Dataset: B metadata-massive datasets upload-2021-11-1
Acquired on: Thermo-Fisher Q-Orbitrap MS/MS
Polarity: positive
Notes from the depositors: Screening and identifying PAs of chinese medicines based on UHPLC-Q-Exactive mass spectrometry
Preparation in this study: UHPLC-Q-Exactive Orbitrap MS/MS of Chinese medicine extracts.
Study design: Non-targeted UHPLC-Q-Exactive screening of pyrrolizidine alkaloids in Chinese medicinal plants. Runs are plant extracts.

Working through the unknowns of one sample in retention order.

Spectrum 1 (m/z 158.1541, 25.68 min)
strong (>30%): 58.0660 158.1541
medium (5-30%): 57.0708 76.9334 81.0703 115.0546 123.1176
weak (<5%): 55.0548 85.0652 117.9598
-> [M+H]+ of C9H19NO; best candidate, uncertain: 2,2,6,6-Tetramethyl-4-piperidinol, CC1(C)CC(O)CC(C)(C)N1. Confidence 0.51.
Peaks: 55.0548 = C4H7+; 57.0708 = C4H9+; 58.0660 = C3H8N+; 81.0703 = C6H9+ loss of C3H11NO; 85.0652 = C5H9O+ loss of C4H11N; 123.1176 = C9H15+ loss of H2O + NH3; 158.1541 = precursor
Chance of each structure for C9H19NO [M+H]+: 2,2,6,6-Tetramethyl-4-piperidinol, CC1(C)CC(O)CC(C)(C)N1, p=51%; none of these, p=49%

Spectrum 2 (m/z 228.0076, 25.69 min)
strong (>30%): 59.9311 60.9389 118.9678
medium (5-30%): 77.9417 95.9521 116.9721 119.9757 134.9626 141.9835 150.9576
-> Likely inorganic or metal-containing ion. Confidence 0.80.

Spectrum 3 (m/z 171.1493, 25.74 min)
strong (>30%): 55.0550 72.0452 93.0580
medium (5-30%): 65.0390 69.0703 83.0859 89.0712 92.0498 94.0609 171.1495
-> C9H19N2O+; most likely C9H18N2O as [M+H]+. No structure assigned. Confidence 0.88.
Peaks: 55.0550 = C4H7+; 65.0390 = C5H5+; 69.0703 = C5H9+; 72.0452 = C3H6NO+ loss of C6H13N; 83.0859 = C6H11+ loss of C3H8N2O; 89.0712 = C3H9N2O+ loss of C6H10; 92.0498 = C6H6N+ loss of C3H13NO; 93.0580 = C6H7N+•; 171.1495 = precursor
Chance of each structure for C9H18N2O [M+H]+: 3-Cyclohexyl-1,1-dimethylurea, CN(C)C(=O)NC1CCCCC1, p=35%; none of these, p=65%

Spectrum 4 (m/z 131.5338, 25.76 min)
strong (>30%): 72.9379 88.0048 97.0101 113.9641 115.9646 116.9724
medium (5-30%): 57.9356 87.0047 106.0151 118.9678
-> Not annotated.

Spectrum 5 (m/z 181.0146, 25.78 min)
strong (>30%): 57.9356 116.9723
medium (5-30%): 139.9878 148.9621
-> Likely inorganic or metal-containing ion. Confidence 0.80.

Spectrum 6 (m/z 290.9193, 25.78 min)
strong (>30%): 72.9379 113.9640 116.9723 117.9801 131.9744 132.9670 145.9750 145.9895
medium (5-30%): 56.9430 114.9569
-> Likely inorganic or metal-containing ion. Confidence 0.80.

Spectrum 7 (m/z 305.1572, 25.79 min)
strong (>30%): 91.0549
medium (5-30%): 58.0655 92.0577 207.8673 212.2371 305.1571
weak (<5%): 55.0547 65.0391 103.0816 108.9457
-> [M+Na]+ of C12H26O7, probably Hexaethylene glycol, OCCOCCOCCOCCOCCOCCO. Class: Organooxygen compounds. This ion alone may not settle the call. Confidence 0.78.
Peaks: 55.0547 = C4H7+; 65.0391 = C5H5+; 91.0549 = C7H7+; 305.1571 = precursor

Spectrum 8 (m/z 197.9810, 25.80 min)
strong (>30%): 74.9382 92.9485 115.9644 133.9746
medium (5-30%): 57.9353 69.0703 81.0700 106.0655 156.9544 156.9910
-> Likely inorganic or metal-containing ion. Confidence 0.80.

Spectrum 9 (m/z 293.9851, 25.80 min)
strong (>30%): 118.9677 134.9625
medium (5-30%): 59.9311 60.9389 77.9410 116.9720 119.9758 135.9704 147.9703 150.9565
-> Likely inorganic or metal-containing ion. Confidence 0.80.

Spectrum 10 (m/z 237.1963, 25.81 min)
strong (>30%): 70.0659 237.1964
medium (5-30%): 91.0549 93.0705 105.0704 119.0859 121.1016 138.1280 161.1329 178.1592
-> C14H25N2O+; most likely C14H24N2O as [M+H]+. No structure assigned. Confidence 0.76.
Peaks: 70.0659 = C4H8N+; 91.0549 = C7H7+; 93.0705 = C7H9+; 105.0704 = C8H9+; 119.0859 = C9H11+; 121.1016 = C9H13+; 138.1280 = C9H16N+ loss of C5H9NO; 161.1329 = C12H17+ loss of C2H8N2O; 178.1592 = C12H20N+ loss of C2H5NO; 237.1964 = precursor

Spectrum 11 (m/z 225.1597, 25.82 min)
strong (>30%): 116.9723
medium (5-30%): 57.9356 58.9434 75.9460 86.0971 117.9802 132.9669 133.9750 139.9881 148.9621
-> Tentative composition C12H21N2O2+. This spectrum alone may not be enough to confirm it. Some main peaks are unassigned, so the spectrum may be mixed.

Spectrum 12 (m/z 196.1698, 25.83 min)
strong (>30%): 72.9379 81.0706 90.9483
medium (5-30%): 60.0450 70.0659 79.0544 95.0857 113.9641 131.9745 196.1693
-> Tentative composition C12H22NO+. This spectrum alone may not be enough to confirm it. Some main peaks are unassigned, so the spectrum may be mixed.

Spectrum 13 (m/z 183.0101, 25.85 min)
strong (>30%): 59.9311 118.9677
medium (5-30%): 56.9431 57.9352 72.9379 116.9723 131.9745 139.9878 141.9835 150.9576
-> Likely inorganic or metal-containing ion. Confidence 0.80.

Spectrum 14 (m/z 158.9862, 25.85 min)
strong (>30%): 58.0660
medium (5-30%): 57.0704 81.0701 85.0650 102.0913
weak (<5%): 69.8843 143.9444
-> Unassigned.

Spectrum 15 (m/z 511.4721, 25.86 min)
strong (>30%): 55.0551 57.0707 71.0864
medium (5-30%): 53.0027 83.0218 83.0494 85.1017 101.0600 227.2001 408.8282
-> Tentative composition C32H63O4+. Class: Fatty Acyls. Confidence 0.75.
Peaks: 53.0027 = C3HO+; 55.0551 = C4H7+; 57.0707 = C4H9+; 71.0864 = C5H11+; 83.0494 = C5H7O+; 85.1017 = C6H13+; 101.0600 = C5H9O2+; 227.2001 = C14H27O2+

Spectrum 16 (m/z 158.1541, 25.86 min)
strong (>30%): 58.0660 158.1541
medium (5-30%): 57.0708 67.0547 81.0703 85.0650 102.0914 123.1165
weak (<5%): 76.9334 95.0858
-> [M+H]+ of C9H19NO, probably 2,2,6,6-Tetramethyl-4-piperidinol, CC1(C)CC(O)CC(C)(C)N1. Confidence 0.75.
Peaks: 57.0708 = C4H9+; 58.0660 = C3H8N+; 67.0547 = C5H7+ loss of C4H13NO; 81.0703 = C6H9+ loss of C3H11NO; 85.0650 = C5H9O+ loss of C4H11N; 95.0858 = C7H11+ loss of C2H9NO; 102.0914 = C5H12NO+ loss of C4H8; 123.1165 = C9H15+ loss of H2O + NH3; 158.1541 = precursor
Chance of each structure for C9H19NO [M+H]+: 2,2,6,6-Tetramethyl-4-piperidinol, CC1(C)CC(O)CC(C)(C)N1, p=75%; none of these, p=25%

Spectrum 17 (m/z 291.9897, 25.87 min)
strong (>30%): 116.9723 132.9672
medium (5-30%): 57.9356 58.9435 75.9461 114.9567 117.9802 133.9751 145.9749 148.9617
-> Likely inorganic or metal-containing ion. Confidence 0.80.

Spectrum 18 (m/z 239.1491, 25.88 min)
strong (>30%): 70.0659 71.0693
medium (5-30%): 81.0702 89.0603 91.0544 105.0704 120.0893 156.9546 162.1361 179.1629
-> By mass alone: 89.0603 C4H9O2+. Often a marker: 89.0603 (polyethylene glycol unit); isomers are possible.

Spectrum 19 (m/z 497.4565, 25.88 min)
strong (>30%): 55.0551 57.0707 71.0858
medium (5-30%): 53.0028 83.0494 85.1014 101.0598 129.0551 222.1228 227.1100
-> Tentative composition C31H61O4+. Class: Fatty Acyls. Confidence 0.81.
Peaks: 53.0028 = C3HO+; 55.0551 = C4H7+; 57.0707 = C4H9+; 71.0858 = C5H11+; 83.0494 = C5H7O+; 85.1014 = C6H13+; 101.0598 = C5H9O2+; 129.0551 = C6H9O3+

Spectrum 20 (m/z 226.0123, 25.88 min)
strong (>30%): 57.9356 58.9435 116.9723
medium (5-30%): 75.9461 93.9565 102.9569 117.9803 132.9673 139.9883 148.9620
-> Likely inorganic or metal-containing ion. Confidence 0.80.

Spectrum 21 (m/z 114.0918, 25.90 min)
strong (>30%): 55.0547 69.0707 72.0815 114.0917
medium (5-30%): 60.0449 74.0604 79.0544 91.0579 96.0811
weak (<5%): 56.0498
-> C6H12NO+; most likely C6H11NO as [M+H]+. No structure assigned. Confidence 0.82.
Peaks: 55.0547 = C4H7+ loss of C2H5NO; 56.0498 = C3H6N+ loss of C3H6O; 60.0449 = C2H6NO+ loss of C4H6; 69.0707 = C5H9+ loss of CH3NO; 72.0815 = C4H10N+ loss of C2H2O; 74.0604 = C3H8NO+ loss of C3H4; 79.0544 = C6H7+ loss of H2O + NH3; 96.0811 = C6H10N+ loss of H2O; 114.0917 = precursor
Chance of each structure: Caprolactam, OC1=NCCCCC1 as [M+H]+, p=50%; beta-Homovaline, CC(C)C(N)CC(=O)O as [M+H-H2O]+, p=5%; none of these, p=45%

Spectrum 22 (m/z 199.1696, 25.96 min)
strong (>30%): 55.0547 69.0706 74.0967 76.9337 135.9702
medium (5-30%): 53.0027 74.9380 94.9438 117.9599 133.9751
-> Tentative composition C12H23O2+. This spectrum alone may not be enough to confirm it. Some main peaks are unassigned, so the spectrum may be mixed.

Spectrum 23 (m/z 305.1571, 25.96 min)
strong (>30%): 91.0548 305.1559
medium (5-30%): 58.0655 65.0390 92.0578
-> By mass alone: 91.0548 C7H7+, 65.0390 C5H5+, 58.0655 C3H8N+. Often a marker: 91.0548 (benzyl or tropylium); isomers are possible.

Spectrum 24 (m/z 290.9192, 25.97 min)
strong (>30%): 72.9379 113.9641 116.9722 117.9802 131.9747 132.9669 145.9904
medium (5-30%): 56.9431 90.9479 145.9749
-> Likely inorganic or metal-containing ion. Confidence 0.80.

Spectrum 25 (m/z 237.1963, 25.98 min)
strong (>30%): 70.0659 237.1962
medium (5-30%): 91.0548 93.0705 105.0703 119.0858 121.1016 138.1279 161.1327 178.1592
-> C14H25N2O+; most likely C14H24N2O as [M+H]+. No structure assigned. Confidence 0.76.
Peaks: 70.0659 = C4H8N+; 91.0548 = C7H7+; 93.0705 = C7H9+; 105.0703 = C8H9+; 119.0858 = C9H11+; 121.1016 = C9H13+; 138.1279 = C9H16N+ loss of C5H9NO; 161.1327 = C12H17+ loss of C2H8N2O; 178.1592 = C12H20N+ loss of C2H5NO; 237.1962 = precursor

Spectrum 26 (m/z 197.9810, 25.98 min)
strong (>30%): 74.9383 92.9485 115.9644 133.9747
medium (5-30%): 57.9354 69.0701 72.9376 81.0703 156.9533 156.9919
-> Likely inorganic or metal-containing ion. Confidence 0.80.

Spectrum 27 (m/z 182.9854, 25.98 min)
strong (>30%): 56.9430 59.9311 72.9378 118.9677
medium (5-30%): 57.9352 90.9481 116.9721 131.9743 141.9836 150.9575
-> Likely inorganic or metal-containing ion. Confidence 0.80.

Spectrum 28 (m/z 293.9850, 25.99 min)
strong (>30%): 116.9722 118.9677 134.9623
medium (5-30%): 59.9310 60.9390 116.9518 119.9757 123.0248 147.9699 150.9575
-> Likely inorganic or metal-containing ion. Confidence 0.80.

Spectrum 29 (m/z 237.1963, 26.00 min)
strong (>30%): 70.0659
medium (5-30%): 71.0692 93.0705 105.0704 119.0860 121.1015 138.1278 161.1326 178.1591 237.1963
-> C14H25N2O+; most likely C14H24N2O as [M+H]+. No structure assigned. Confidence 0.76.
Peaks: 70.0659 = C4H8N+; 93.0705 = C7H9+; 105.0704 = C8H9+; 119.0860 = C9H11+; 121.1015 = C9H13+; 138.1278 = C9H16N+ loss of C5H9NO; 161.1326 = C12H17+ loss of C2H8N2O; 178.1591 = C12H20N+ loss of C2H5NO; 237.1963 = precursor

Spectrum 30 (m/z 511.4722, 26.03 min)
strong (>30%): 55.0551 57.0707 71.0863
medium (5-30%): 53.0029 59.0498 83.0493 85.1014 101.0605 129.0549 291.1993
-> Tentative composition C32H63O4+. Class: Fatty Acyls. Confidence 0.75.
Peaks: 53.0029 = C3HO+; 55.0551 = C4H7+; 57.0707 = C4H9+; 59.0498 = C3H7O+; 71.0863 = C5H11+; 83.0493 = C5H7O+; 85.1014 = C6H13+; 101.0605 = C5H9O2+; 129.0549 = C6H9O3+

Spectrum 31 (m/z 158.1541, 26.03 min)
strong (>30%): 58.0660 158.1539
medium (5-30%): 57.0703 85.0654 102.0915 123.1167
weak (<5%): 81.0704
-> [M+H]+ of C9H19NO, probably 2,2,6,6-Tetramethyl-4-piperidinol, CC1(C)CC(O)CC(C)(C)N1. Confidence 0.75.
Peaks: 57.0703 = C4H9+; 58.0660 = C3H8N+; 81.0704 = C6H9+ loss of C3H11NO; 85.0654 = C5H9O+ loss of C4H11N; 102.0915 = C5H12NO+ loss of C4H8; 123.1167 = C9H15+ loss of H2O + NH3; 158.1539 = precursor
Chance of each structure for C9H19NO [M+H]+: 2,2,6,6-Tetramethyl-4-piperidinol, CC1(C)CC(O)CC(C)(C)N1, p=75%; none of these, p=25%

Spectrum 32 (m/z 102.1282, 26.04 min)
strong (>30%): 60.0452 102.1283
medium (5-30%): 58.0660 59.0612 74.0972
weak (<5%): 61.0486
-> Composition C6H16N+; not identified further. Some main peaks are unassigned, so the spectrum may be mixed.

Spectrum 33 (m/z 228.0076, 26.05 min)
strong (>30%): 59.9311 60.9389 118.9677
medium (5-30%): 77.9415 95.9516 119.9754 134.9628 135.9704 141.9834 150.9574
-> Likely inorganic or metal-containing ion. Confidence 0.80.

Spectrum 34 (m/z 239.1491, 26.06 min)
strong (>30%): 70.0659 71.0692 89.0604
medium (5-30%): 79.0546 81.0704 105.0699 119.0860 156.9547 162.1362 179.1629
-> By mass alone: 89.0604 C4H9O2+. Often a marker: 89.0604 (polyethylene glycol unit); isomers are possible.
